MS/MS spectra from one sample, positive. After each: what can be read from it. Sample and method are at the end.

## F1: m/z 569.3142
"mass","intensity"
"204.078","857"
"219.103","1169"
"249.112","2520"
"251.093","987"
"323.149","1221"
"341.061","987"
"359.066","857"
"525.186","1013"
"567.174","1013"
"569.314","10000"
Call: Best ion formula, uncertain: C24H50NaO13+. Another ion of the same compound would help confirm this. Retention time: 2.7 min.

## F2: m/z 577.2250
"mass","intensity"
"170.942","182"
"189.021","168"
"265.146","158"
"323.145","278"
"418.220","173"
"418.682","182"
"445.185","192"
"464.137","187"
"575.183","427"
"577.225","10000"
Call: Best ion formula, uncertain: C27H38NaO12+. A better scan would help confirm this. Retention time: 2.9 min.

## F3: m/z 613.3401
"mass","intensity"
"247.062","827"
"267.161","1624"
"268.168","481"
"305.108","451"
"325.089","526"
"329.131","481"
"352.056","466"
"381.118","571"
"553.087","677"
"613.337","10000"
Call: Ion formula C26H54NaO14+; adduct and structure open. Another ion of the same compound would help confirm this. Retention time: 2.8 min.

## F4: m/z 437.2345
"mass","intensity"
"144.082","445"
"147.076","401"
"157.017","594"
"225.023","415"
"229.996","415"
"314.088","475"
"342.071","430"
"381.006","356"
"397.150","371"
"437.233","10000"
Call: Best ion formula, uncertain: C18H38NaO10+. Another ion of the same compound would help confirm this. Retention time: 2.4 min.

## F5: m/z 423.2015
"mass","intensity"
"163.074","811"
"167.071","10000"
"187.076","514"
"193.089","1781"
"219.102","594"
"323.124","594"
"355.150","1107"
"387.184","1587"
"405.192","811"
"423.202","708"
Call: Best ion formula, uncertain: C22H31O8+. Another ion of the same compound would help confirm this. Retention time: 2.9 min.

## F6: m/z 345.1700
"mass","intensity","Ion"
"131.048","891","C9H7O+"
"133.061","936",""
"137.060","10000","C8H9O2+"
"163.072","1096",""
"181.050","2832","C9H9O4+ loss of C11H16O"
"189.101","913",""
"191.034","891","C10H7O4+ loss of C10H18O"
"203.105","981",""
"230.043","913",""
"327.163","981",""
Call: Likely formula C20H24O5 ([M+H]+, ion C20H25O5+). Retention time: 2.8 min.
Ranked candidates: 0.07 3,4-Divanillyltetrahydrofuran, COc1cc(CC2COCC2Cc2ccc(O)c(OC)c2)ccc1O as [M+H]+; 0.05 Secoisolariciresinol, COc1cc(CC(CO)C(CO)Cc2ccc(O)c(OC)c2)ccc1O as [M+H-H2O]+; 0.88 not listed

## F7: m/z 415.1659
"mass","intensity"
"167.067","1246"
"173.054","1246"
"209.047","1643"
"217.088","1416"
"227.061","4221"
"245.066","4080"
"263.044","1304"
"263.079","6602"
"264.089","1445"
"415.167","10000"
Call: Likely metal adduct ion. A better scan would help confirm this. Retention time: 2.9 min.

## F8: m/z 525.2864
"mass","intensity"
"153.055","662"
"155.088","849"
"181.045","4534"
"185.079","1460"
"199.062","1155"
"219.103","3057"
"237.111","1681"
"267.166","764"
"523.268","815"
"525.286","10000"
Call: Best ion formula, uncertain: C22H46NaO12+. Another ion of the same compound would help confirm this. Retention time: 2.6 min.

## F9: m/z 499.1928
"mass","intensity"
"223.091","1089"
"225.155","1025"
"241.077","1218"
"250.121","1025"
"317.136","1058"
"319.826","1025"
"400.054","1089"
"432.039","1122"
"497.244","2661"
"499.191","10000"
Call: Best ion formula, uncertain: C25H32NaO9+. A better scan would help confirm this. Retention time: 2.7 min.

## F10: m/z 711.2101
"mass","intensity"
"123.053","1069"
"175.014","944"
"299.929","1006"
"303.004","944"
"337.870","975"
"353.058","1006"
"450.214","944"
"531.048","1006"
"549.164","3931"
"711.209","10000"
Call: Ion formula C30H40NaO18+; adduct and structure open. A better scan would help confirm this. Retention time: 2.6 min.

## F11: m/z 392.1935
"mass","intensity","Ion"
"91.057","840",""
"160.063","1261","C9H8N2O+•"
"183.098","897","C5H15N2O5+"
"260.152","10000","C15H20N2O2+•"
"261.151","1064",""
"261.171","1036","C14H21N4O+ loss of C4H5NO4"
"347.140","1232",""
"350.980","1036",""
"360.027","1149",""
"392.192","8682","C18H26N5O5+ (precursor)"
Call: Likely formula C18H25N5O5 ([M+H]+, ion C18H26N5O5+). Class: Purine nucleosides. A better scan would help confirm this. Retention time: 2.8 min.
Ranked candidates for C18H25N5O5 [M+H]+: 0.16 CCCCCC(O)c1cnc2c3ncn(C4OC(CO)C(O)C4O)c3ncn12 (in silico); 0.09 CCCCCC(O)C#Cc1nc(N)c2ncn(C3OC(CO)C(O)C3O)c2n1; 0.75 not listed

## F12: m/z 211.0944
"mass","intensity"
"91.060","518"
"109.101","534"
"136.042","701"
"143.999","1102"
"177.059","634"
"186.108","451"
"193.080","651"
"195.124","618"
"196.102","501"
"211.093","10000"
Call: Best ion formula, uncertain: C9H16NaO4+. A better scan would help confirm this. Retention time: 2.9 min.

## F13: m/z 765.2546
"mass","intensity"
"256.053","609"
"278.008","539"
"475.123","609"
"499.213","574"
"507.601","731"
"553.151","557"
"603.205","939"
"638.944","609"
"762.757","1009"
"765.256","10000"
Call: Best ion formula, uncertain: C34H46NaO18+. A better scan would help confirm this. Retention time: 2.6 min.

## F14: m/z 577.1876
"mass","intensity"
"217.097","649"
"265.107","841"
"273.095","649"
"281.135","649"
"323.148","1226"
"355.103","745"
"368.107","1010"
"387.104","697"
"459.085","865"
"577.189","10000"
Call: Best ion formula, uncertain: C26H34NaO13+. Another ion of the same compound would help confirm this. Retention time: 2.8 min.

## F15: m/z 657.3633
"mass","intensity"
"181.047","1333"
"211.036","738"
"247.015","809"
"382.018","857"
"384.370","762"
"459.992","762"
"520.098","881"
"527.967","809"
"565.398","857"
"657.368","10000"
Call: Best ion formula, uncertain: C28H58NaO15+. Another ion of the same compound would help confirm this. Retention time: 2.9 min.
